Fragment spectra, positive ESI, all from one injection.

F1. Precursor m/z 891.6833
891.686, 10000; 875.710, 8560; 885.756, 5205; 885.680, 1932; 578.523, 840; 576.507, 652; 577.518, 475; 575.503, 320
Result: Best ion formula, uncertain: C55H96KO6+. Another ion of the same compound would help confirm this. Much of the strong signal is not assigned to this ion. Retention 598 s.

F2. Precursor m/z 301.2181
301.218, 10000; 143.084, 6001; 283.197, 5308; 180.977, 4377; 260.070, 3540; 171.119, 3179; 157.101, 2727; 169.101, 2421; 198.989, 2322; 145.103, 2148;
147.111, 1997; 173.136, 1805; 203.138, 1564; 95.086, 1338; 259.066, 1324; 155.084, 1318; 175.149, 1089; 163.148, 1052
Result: Best ion formula, uncertain: C20H29O2+. Another ion of the same compound would help confirm this. Retention 510 s.

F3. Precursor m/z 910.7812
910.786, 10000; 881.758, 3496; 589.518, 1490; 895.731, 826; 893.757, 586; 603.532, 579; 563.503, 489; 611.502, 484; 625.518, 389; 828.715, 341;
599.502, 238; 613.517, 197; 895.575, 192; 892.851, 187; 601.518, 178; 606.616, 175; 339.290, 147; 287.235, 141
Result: Likely formula C58H100O6 ([M+NH4]+, ion C58H104NO6+). Retention 615 s.
Assigned peaks: 910.786: C58H104NO6+ (precursor); 893.757: C58H101O6+ (NH3 lost); 881.758: C57H101O6+ (CH3N lost); 828.715: C52H94NO6+ (C6H10 lost); 625.518: C41H69O4+; 613.517: C40H69O4+; 611.502: C40H67O4+; 606.616: C40H80NO2+; 603.532: C39H71O4+; 601.518: C39H69O4+; 599.502: C39H67O4+; 589.518: C38H69O4+; 563.503: C36H67O4+; 339.290: C21H39O3+

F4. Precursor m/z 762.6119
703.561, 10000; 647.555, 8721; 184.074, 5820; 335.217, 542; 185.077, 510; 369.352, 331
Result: Probably SM 36:2;O3, C41H81N2O7P, as [M+NH4]+. Retention 527 s.
Assigned peaks: 703.561: C40H80O7P+ (CH5N3 lost); 184.074: C5H15NO4P+

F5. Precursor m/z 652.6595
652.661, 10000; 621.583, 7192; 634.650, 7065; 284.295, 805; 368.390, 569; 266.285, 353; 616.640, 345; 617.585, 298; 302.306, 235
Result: Composition C42H86NO3+; not identified further. Class: Sphingolipids. Retention 541 s.
Assigned peaks: 652.661: C42H86NO3+ (precursor); 634.650: C42H84NO2+ (H2O lost); 616.640: C42H82NO+ (2 H2O lost); 368.390: C24H50NO+; 284.295: C18H38NO+; 266.285: C18H36N+

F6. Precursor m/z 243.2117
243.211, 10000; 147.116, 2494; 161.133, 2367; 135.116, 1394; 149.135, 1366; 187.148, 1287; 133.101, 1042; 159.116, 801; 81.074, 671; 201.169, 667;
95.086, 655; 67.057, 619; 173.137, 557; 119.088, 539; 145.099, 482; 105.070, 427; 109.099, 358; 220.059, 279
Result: Best ion formula, uncertain: C18H27+. This scan alone may not settle the call. Retention 627 s.

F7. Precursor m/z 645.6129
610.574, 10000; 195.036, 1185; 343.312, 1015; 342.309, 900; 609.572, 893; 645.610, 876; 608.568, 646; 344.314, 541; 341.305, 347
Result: Reads as inorganic or metal-containing ion. Retention 528 s.

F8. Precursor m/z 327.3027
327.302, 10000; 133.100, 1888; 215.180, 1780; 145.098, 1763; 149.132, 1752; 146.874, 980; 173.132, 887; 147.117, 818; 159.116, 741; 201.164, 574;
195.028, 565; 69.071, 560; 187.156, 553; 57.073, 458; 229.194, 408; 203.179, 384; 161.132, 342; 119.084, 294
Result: Low-mass fragments fit 149.132 C11H17+, 147.117 C11H15+, 69.071 C5H9+. Retention 639 s.

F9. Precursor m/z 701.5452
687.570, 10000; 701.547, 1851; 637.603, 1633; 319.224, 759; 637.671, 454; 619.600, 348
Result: Best ion formula, uncertain: C45H74NaO4+. Another ion of the same compound would help confirm this. Much of the strong signal is not assigned to this ion. Retention 556 s.

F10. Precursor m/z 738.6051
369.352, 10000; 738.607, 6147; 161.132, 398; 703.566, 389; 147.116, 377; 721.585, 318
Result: [M+NH4]+ of C47H76O5; a weak lead is CCCCCC(O)C=CC1C(O)CC(=O)C1CC=CCCCC(=O)OC1CCC2(C)C(=CCC3C2CCC2(C)C(C(C)CCCC(C)C)CCC32)C1 or something close to it. Class: Steroids and steroid derivatives. Retention 513 s.
Assigned peaks: 738.607: C47H80NO5+ (precursor); 369.352: C27H45+
Possible structures for C47H76O5 [M+NH4]+ (probability): CCCCCC(O)C=CC1C(O)CC(=O)C1CC=CCCCC(=O)OC1CCC2(C)C(=CCC3C2CCC2(C)C(C(C)CCCC(C)C)CCC32)C1: 0.30; none of these: 0.70

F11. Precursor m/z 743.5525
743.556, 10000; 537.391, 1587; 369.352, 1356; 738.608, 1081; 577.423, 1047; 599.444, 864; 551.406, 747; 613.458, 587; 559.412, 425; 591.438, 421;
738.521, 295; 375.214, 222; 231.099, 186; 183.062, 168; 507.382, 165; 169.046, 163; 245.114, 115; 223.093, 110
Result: Likely formula C47H76O5 ([M+Na]+, ion C47H76NaO5+). Another ion of the same compound would help confirm this. Retention 514 s.
Assigned peaks: 743.556: C47H76NaO5+ (precursor); 613.458: C40H62NaO3+ (C7H14O2 lost); 599.444: C39H60NaO3+ (C8H16O2 lost); 551.406: C34H56NaO4+ (C13H20O lost); 245.114: C13H18NaO3+; 231.099: C12H16NaO3+; 183.062: C7H12NaO4+; 169.046: C6H10NaO4+

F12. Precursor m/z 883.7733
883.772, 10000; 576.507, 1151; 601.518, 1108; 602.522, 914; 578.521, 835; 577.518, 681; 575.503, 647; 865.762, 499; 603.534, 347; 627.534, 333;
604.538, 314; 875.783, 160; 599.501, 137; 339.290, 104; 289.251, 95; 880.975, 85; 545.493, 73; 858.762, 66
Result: Composition C57H103O6+; not identified further. Class: Glycerolipids. Retention 625 s.
Assigned peaks: 883.772: C57H103O6+ (precursor); 865.762: C57H101O5+ (H2O lost); 627.534: C41H71O4+; 603.534: C39H71O4+; 601.518: C39H69O4+; 599.501: C39H67O4+; 577.518: C37H69O4+; 575.503: C37H67O4+; 545.493: C36H65O3+; 339.290: C21H39O3+; 289.251: C20H33O+

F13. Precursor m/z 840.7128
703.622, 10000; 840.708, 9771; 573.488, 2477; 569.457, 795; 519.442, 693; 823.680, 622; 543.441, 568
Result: Best ion formula, uncertain: C53H94NO6+. Retention 576 s.
Assigned peaks: 840.708: C53H94NO6+ (precursor); 823.680: C53H91O6+ (NH3 lost); 703.622: C45H83O5+ (C8H11NO lost); 573.488: C37H65O4+; 569.457: C37H61O4+; 543.441: C35H59O4+; 519.442: C33H59O4+

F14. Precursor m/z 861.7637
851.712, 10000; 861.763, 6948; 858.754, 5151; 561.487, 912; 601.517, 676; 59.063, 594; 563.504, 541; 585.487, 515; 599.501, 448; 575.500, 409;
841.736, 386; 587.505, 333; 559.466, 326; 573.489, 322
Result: Best ion formula, uncertain: C53H101N2O6+. Another ion of the same compound would help confirm this. Much of the strong signal is not assigned to this ion. Retention 606 s.

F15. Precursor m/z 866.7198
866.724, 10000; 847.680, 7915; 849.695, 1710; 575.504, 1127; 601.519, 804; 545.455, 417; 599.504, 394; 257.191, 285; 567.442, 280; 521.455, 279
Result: Best ion formula, uncertain: C55H96NO6+. Retention 586 s.

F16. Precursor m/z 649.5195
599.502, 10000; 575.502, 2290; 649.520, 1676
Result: Formula candidates: C43H69O4+ (100% of fragment height). The first would be C43H68O4 as [M+H]+. Retention 602 s.

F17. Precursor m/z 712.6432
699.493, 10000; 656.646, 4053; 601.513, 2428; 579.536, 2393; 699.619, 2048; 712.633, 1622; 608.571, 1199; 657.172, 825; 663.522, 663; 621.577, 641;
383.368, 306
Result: Best ion formula, uncertain: C43H86NO6+. Much of the strong signal is not assigned to this ion. Retention 535 s.

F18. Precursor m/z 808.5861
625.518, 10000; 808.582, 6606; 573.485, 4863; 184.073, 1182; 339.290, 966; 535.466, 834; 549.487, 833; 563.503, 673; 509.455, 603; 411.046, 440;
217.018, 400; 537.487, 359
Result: Probably PC 38:5, C46H82NO8P, as [M+H]+. Retention 608 s.
Assigned peaks: 808.582: C46H83NO8P+ (precursor); 573.485: C37H65O4+; 563.503: C36H67O4+; 549.487: C35H65O4+; 509.455: C32H61O4+; 339.290: C21H39O3+; 184.073: C5H15NO4P+

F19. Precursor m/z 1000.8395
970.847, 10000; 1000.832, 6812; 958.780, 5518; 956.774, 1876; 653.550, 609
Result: Best ion formula, uncertain: C65H110NO6+. This scan alone may not settle the call. Retention 626 s.

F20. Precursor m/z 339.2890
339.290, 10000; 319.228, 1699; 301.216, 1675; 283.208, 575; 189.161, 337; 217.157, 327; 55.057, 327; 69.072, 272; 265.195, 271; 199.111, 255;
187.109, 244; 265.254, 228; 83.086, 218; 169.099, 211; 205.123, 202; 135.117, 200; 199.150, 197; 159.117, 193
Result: Low-mass fragments fit 135.117 C10H15+, 83.086 C6H11+. Retention 508 s.

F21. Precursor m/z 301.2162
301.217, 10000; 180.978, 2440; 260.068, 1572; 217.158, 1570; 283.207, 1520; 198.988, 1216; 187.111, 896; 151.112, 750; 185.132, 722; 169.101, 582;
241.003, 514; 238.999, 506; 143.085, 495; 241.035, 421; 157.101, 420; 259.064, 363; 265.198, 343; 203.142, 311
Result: Composition C20H29O2+; not identified further. Retention 560 s.

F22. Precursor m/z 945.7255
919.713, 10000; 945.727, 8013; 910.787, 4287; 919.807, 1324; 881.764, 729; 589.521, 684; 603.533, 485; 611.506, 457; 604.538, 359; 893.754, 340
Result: Best ion formula, uncertain: C59H102KO6+. Retention 615 s.
Assigned peaks: 945.727: C59H102KO6+ (precursor); 919.713: C57H100KO6+ (C2H2 lost); 881.764: C57H101O6+ (C2HK lost); 603.533: C39H71O4+; 589.521: C38H69O4+

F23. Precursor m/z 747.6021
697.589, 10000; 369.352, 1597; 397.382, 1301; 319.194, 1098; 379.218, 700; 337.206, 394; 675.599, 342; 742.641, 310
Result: Formula candidates: C41H84N2O7P+ (86% of fragment height). Retention 641 s.

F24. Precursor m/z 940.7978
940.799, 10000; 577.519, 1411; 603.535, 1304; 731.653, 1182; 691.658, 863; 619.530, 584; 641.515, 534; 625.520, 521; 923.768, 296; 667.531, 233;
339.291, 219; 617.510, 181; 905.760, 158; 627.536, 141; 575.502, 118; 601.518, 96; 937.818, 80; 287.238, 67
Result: Best ion formula, uncertain: C59H106NO7+. Retention 595 s.
Assigned peaks: 940.799: C59H106NO7+ (precursor); 923.768: C59H103O7+ (NH3 lost); 905.760: C59H101O6+ (H2O + NH3 lost); 731.653: C47H87O5+; 691.658: C45H87O4+; 667.531: C43H71O5+; 641.515: C41H69O5+; 627.536: C41H71O4+; 625.520: C41H69O4+; 619.530: C39H71O5+; 603.535: C39H71O4+; 601.518: C39H69O4+; 577.519: C37H69O4+; 575.502: C37H67O4+; 339.291: C21H39O3+; 287.238: C20H31O+
Possible structures for C59H102O7 [M+NH4]+ (probability): CCCCCC=CCC=CCCCCCCCC(=O)OCC(CO)(COC(=O)CCCCCCCC=CCC=CCCCCC)COC(=O)CCCCCCCC=CCC=CCCCCC: 0.13; none of these: 0.87

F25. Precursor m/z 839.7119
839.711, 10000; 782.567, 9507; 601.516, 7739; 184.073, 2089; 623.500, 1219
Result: Best ion formula, uncertain: C54H95O6+. Class: Glycerolipids. Retention 613 s.
Assigned peaks: 839.711: C54H95O6+ (precursor); 623.500: C41H67O4+; 601.516: C39H69O4+; 184.073: C9H12O4+•

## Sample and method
Source: Mus musculus
This injection: method: QTOF positive mode; time: 10.1 months of age; treatment: Mediterranean diet (maternal); material: plasma
Data set: Metabolomics Workbench ST000779 - GNPS - Lipidomics pilot project for mice exposure to bisphenol A and high fat diets
Repository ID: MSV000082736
